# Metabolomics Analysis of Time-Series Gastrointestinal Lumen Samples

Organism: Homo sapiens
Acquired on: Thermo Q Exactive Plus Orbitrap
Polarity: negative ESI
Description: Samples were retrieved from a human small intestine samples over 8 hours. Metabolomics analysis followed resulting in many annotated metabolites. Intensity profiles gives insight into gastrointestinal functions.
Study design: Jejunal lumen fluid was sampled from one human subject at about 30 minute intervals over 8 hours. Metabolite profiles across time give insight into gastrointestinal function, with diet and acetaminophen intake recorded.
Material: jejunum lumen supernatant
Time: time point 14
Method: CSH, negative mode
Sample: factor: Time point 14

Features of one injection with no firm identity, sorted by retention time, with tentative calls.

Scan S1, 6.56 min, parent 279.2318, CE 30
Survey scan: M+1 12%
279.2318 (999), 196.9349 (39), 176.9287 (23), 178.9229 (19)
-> Reads as inorganic or metal-containing ion.

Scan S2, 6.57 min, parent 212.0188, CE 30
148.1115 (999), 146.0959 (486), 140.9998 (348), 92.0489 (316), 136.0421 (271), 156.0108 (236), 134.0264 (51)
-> No formula scored well. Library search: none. The spectrum may be mixed.

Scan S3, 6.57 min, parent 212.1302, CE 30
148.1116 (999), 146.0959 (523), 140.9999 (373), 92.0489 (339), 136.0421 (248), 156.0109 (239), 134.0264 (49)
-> No formula scored well. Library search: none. The spectrum may be mixed.

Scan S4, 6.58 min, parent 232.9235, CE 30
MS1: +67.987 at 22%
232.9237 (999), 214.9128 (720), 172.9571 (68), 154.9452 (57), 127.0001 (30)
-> Reads as inorganic or metal-containing ion.

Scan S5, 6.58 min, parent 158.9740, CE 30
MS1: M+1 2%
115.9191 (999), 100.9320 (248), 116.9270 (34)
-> Reads as inorganic or metal-containing ion.

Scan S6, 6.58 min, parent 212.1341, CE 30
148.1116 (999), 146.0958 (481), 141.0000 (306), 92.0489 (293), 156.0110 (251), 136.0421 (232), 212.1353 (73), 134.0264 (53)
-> No formula scored well. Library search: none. The spectrum may be mixed.

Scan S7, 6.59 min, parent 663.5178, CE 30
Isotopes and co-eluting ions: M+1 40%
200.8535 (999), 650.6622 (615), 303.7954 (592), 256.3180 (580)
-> Reads as inorganic or metal-containing ion.

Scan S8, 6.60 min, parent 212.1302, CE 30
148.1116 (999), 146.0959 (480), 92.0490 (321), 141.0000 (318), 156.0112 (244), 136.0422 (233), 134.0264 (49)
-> No formula scored well. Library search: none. The spectrum may be mixed.

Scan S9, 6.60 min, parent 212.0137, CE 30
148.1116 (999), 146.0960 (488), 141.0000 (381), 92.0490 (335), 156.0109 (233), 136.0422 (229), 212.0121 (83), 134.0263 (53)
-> No formula scored well. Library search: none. The spectrum may be mixed.

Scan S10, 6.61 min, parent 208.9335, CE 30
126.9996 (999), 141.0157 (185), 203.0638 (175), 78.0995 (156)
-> Best ion formula, uncertain: C7H4Cl3O-. This scan alone may not settle the call. Some main peaks are unassigned, so the spectrum may be mixed.

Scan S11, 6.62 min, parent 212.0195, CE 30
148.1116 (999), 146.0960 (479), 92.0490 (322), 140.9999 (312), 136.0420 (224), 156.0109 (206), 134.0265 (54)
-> No formula scored well. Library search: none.

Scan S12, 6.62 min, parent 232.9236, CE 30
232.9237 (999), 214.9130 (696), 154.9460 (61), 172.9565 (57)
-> Reads as inorganic or metal-containing ion.

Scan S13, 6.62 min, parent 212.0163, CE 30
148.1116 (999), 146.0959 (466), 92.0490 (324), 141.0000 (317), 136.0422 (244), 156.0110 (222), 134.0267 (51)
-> No formula scored well. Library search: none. The spectrum may be mixed.

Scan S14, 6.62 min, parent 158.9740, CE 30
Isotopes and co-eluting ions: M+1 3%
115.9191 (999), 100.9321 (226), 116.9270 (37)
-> Reads as inorganic or metal-containing ion.

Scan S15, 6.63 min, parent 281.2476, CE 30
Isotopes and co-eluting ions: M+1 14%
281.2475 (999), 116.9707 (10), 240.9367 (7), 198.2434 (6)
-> The ion is C18H33O2-.

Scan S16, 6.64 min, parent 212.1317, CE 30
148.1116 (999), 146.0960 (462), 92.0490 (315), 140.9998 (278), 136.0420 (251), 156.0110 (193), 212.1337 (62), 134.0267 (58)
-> No formula scored well. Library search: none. The spectrum may be mixed.

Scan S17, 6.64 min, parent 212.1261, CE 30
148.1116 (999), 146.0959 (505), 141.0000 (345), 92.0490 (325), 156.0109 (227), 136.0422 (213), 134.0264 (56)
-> No formula scored well. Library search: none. The spectrum may be mixed.

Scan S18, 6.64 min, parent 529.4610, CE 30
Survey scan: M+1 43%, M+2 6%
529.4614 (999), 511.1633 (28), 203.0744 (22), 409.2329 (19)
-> Best ion formula, uncertain: C35H61O3-. This scan alone may not settle the call.

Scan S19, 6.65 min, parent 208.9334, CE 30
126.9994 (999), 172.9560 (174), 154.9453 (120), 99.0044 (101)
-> Best ion formula, uncertain: C7H4Cl3O-. This scan alone may not settle the call. Some main peaks are unassigned, so the spectrum may be mixed.
